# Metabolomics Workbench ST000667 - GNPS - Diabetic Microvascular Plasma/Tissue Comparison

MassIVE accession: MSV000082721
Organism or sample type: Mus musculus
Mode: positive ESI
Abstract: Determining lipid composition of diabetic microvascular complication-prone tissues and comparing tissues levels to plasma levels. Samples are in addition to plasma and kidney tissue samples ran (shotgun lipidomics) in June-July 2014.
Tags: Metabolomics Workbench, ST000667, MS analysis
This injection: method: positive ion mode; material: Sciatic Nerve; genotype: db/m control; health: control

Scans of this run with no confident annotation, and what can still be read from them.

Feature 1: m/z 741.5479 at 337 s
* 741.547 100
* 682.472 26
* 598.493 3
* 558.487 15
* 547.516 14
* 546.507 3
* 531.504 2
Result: Ion formula probably C39H79N2NaO7P+. (p = 0.85)

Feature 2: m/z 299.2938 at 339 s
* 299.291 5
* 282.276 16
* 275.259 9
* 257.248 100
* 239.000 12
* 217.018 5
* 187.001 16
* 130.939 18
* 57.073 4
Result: [M+H]+ of C19H38O2; a weak lead is Isopropyl palmitate, CCCCCCCCCCCCCCCC(=O)OC(C)C or something close to it. (p = 0.62).
Annotated peaks: 257.248: C16H33O2+ loss of C3H6
Candidates for C19H38O2 [M+H]+, with the chance of each: 62% Isopropyl palmitate, CCCCCCCCCCCCCCCC(=O)OC(C)C | 5% Propyl palmitate, CCCCCCCCCCCCCCCC(=O)OCCC | 33% other

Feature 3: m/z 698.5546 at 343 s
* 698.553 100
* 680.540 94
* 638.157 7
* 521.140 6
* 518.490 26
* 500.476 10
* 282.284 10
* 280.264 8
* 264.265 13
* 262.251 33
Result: The ion is C40H76NO8+. This scan alone may not settle the call.

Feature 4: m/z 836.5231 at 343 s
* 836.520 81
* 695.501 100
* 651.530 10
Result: Ion formula probably C49H75NO8P+.

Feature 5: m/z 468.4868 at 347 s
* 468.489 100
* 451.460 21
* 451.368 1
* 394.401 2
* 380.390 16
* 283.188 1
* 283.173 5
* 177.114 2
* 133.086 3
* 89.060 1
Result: Candidate ion formulas, none certain: C29H62N3O+ (55% of fragment height). The first would be C29H61N3O as [M+H]+. Under C29H62N3O+: assigned ions: 451.460 C29H59N2O+, 380.390 C25H50NO+.

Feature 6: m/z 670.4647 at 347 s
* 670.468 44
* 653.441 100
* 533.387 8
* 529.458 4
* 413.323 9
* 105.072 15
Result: [M+NH4]+ of C40H60O7; a weak lead is CCCCCCCCCCCCCCCCCC(=O)OCC(O)C1OC(c2ccc(C)cc2)OC2COC(c3ccc(C)cc3)OC21 or something close to it. (p = 0.59).
Annotated peaks: 670.468: C40H64NO7+ precursor | 653.441: C40H61O7+ loss of NH3 | 533.387: C32H53O6+ | 529.458: C35H61O3+
Candidates for C40H60O7 [M+NH4]+, with the chance of each: 59% CCCCCCCCCCCCCCCCCC(=O)OCC(O)C1OC(c2ccc(C)cc2)OC2COC(c3ccc(C)cc3)OC21 | 41% other

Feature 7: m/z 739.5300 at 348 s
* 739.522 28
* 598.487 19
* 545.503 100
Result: Ion formula probably C40H76NaO10+. Another ion of the same compound would help confirm this. (p = 0.62)

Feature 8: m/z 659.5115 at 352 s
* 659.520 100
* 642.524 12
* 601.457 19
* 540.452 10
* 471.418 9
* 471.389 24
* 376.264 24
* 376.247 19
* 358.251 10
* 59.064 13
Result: Candidate ion formulas, none certain: C36H72N2O6P+ (71% of fragment height).

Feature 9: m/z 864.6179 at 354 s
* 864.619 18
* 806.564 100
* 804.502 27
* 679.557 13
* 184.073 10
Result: Tentatively the lipid Hex2Cer 34:1;O2 (C46H87NO13, [M+H]+). What was isolated is the M+2 isotope of that ion. (p = 0.53)

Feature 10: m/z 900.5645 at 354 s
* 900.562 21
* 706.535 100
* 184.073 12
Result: Ion formula probably C49H84NNaO10P+. Another ion of the same compound would help confirm this. (p = 0.67)

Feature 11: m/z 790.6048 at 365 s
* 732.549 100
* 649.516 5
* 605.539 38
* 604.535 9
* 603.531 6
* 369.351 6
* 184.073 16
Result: Ion formula probably C47H85NO6P+. Another ion of the same compound would help confirm this. (p = 0.54).
Annotated peaks: 369.351: C27H45+ | 184.073: C5H15NO4P+

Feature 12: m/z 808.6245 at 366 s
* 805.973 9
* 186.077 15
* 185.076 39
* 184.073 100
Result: Ion formula probably C47H87NO7P+.
Annotated peaks: 184.073: C5H15NO4P+

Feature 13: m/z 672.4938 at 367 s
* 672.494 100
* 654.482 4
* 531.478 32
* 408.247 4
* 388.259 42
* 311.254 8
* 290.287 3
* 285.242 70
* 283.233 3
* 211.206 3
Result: Tentatively the lipid PE O-32:3 (C37H70NO7P, [M+H]+). (p = 0.66).
Annotated peaks: 672.494: C37H71NO7P+ precursor | 654.482: C37H69NO6P+ loss of H2O | 531.478: C35H63O3+ | 388.259: C20H39NO4P+ | 290.287: C20H36N+ | 285.242: C17H33O3+ | 211.206: C14H27O+

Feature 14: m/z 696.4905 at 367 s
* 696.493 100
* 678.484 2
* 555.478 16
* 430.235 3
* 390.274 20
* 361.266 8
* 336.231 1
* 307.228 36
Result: Tentatively the lipid PE O-34:5 (C39H70NO7P, [M+H]+). (p = 0.59).
Annotated peaks: 696.493: C39H71NO7P+ precursor | 678.484: C39H69NO6P+ loss of H2O | 555.478: C37H63O3+ | 430.235: C21H37NO6P+ | 390.274: C20H41NO4P+ | 307.228: C19H31O3+

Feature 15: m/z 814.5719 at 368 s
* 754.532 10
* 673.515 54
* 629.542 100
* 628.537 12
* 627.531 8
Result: Tentatively the lipid PC O-38:6 (C46H82NO7P, [M+Na]+). Another ion of the same compound would help confirm this. (p = 0.58)

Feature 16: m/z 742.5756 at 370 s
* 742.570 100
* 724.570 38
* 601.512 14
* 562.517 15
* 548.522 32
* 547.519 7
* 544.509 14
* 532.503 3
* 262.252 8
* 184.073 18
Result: Neutral losses: H2O to 724.570, C6H12O6 to 562.517. Candidate ion formulas, none certain: C42H81NO7P+ (95% of fragment height).

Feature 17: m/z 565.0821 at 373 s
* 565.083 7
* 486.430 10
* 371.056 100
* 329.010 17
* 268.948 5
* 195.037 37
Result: Candidate ion formulas, none certain: C16H27N2O16P2+ (90% of fragment height).

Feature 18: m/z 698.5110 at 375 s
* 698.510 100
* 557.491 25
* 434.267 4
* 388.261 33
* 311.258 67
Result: Tentatively the lipid PE O-34:4 (C39H72NO7P, [M+H]+). (p = 0.50).
Annotated peaks: 698.510: C39H73NO7P+ precursor | 557.491: C37H65O3+ | 434.267: C21H41NO6P+ | 388.261: C20H39NO4P+ | 311.258: C19H35O3+

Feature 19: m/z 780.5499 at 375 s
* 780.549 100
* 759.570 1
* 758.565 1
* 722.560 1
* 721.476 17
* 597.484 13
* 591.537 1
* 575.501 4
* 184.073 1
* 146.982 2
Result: Likely the lipid PC 34:2 (C42H80NO8P, [M+Na]+). Another ion of the same compound would help confirm this. (p = 0.80).
Annotated peaks: 780.549: C42H80NNaO8P+ precursor | 721.476: C39H71NaO8P+ loss of C3H9N | 146.982: C2H5NaO4P+

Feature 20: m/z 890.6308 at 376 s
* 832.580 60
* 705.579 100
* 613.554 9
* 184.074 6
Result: Tentatively the lipid SHexCer 42:1;O3 (C48H93NO12S, [M+H-H2O]+). This scan alone may not settle the call. (p = 0.55).
Annotated peaks: 705.579: C47H77O4+ | 613.554: C41H73O3+

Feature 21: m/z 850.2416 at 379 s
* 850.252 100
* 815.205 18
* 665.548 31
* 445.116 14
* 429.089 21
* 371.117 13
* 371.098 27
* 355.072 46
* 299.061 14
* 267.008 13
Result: Reads as siloxane background ion. This scan alone may not settle the call. (p = 0.92)

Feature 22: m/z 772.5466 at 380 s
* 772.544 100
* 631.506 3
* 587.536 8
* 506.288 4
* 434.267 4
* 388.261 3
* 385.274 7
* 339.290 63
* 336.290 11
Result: Tentatively the lipid PS O-36:3 (C42H78NO9P, [M+H]+). (p = 0.58).
Annotated peaks: 772.544: C42H79NO9P+ precursor | 631.506: C36H72O6P+ | 506.288: C24H45NO8P+ | 434.267: C21H41NO6P+ | 339.290: C21H39O3+ | 336.290: C21H38NO2+

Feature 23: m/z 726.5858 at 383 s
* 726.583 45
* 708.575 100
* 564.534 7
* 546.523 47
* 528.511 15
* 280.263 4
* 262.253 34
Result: Likely the lipid HexCer 36:2;O2 (C42H79NO8, [M+H]+). (p = 0.72).
Annotated peaks: 726.583: C42H80NO8+ precursor | 708.575: C42H78NO7+ loss of H2O | 564.534: C36H70NO3+ | 546.523: C36H68NO2+ | 280.263: C18H34NO+ | 262.253: C18H32N+

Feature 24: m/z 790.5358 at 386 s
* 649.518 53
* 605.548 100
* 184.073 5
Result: Ion formula probably C45H77NO8P+. (p = 0.89).
Annotated peaks: 184.073: C5H15NO4P+

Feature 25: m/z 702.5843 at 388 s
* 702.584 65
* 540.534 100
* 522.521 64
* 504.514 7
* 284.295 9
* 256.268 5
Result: Likely the lipid HexCer 34:0;O2 (C40H79NO8, [M+H]+). (p = 0.75).
Annotated peaks: 702.584: C40H80NO8+ precursor | 540.534: C34H70NO3+ | 504.514: C34H66NO+ | 284.295: C18H38NO+

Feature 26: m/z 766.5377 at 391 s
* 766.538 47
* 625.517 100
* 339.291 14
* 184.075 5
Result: The ion is C43H77NO8P+.

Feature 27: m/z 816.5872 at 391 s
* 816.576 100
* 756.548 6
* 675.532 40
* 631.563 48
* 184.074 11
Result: Ion C48H83NO7P+, likely [M+H]+ of C48H82NO7P; structure open. Class: Glycerophospholipids. This scan alone may not settle the call. (p = 0.86).
Annotated peaks: 184.074: C5H15NO4P+

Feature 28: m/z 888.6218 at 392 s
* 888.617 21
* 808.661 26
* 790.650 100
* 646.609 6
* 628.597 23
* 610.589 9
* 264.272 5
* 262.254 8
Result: Tentatively the lipid SHexCer 42:3;O2 (C48H89NO11S, [M+H]+). (p = 0.99).
Annotated peaks: 888.617: C48H90NO11S+ precursor | 808.661: C48H90NO8+ loss of SO3 | 790.650: C48H88NO7+ loss of H2O4S | 610.589: C42H76NO+ | 262.254: C18H32N+

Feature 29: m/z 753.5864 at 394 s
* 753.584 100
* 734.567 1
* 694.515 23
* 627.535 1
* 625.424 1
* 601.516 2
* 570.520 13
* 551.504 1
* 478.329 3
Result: Ion C41H83N2NaO6P+, likely [M+Na]+ of C41H83N2O6P; structure open. (p = 0.82).
Annotated peaks: 753.584: C41H83N2NaO6P+ precursor | 694.515: C38H74NNaO6P+ loss of C3H9N

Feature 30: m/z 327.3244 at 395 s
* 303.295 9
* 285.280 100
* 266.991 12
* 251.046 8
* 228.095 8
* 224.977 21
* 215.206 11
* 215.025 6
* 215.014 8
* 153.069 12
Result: Ion formula probably C21H43O2+. This scan alone may not settle the call. (p = 0.70).
Annotated peaks: 285.280: C18H37O2+ loss of C3H6
Candidates for C21H42O2 [M+H]+, with the chance of each: 13% propyl octadecanoate, CCCCCCCCCCCCCCCCCC(=O)OCCC | 7% propan-2-yl octadecanoate, CCCCCCCCCCCCCCCCCC(=O)OC(C)C | 80% other
